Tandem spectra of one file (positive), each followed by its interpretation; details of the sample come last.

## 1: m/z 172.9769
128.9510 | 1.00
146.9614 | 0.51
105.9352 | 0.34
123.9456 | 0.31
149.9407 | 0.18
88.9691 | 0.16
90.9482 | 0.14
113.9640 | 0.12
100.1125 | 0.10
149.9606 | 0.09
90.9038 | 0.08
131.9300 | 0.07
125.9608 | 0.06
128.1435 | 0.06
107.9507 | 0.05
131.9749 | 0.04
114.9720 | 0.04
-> Likely inorganic or metal-containing ion. Confidence 0.80. RT = 0.8 min

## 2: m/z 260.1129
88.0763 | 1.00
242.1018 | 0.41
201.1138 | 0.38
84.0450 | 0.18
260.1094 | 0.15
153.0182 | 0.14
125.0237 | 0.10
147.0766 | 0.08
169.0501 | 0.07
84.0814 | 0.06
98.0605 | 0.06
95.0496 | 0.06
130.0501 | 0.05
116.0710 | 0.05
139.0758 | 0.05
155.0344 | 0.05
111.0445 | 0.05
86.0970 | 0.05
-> Ion formula probably C11H18NO6+. Confidence 0.75. RT = 0.9 min.
Peak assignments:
- m/z 84.0450 C4H6NO+
- m/z 84.0814 C5H10N+
- m/z 86.0970 C5H12N+
- m/z 88.0763 C4H10NO+
- m/z 95.0496 C6H7O+
- m/z 98.0605 C5H8NO+
- m/z 111.0445 C6H7O2+
- m/z 116.0710 C5H10NO2+
- m/z 125.0237 C6H5O3+
- m/z 130.0501 C5H8NO3+
- m/z 139.0758 C8H11O2+
- m/z 155.0344 C7H7O4+
- m/z 169.0501 C8H9O4+

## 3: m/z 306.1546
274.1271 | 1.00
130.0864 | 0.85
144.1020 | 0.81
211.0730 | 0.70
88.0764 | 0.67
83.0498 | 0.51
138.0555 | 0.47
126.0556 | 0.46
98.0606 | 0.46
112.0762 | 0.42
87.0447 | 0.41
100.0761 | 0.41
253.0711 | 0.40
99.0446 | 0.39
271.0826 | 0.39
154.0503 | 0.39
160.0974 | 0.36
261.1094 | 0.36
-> The ion is C13H24NO7+. Possibly formed in the source. Confidence 0.91. RT = 0.9 min.
Peak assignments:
- m/z 83.0498 C5H7O+
- m/z 87.0447 C4H7O2+
- m/z 88.0764 C4H10NO+
- m/z 98.0606 C5H8NO+
- m/z 99.0446 C5H7O2+
- m/z 100.0761 C5H10NO+
- m/z 112.0762 C6H10NO+
- m/z 126.0556 C6H8NO2+
- m/z 130.0864 C6H12NO2+
- m/z 138.0555 C7H8NO2+
- m/z 144.1020 C7H14NO2+
- m/z 154.0503 C7H8NO3+
- m/z 160.0974 C7H14NO3+

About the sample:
Source given for the study: environmental samples
Mass spectrometer: Q Exactive
Preparation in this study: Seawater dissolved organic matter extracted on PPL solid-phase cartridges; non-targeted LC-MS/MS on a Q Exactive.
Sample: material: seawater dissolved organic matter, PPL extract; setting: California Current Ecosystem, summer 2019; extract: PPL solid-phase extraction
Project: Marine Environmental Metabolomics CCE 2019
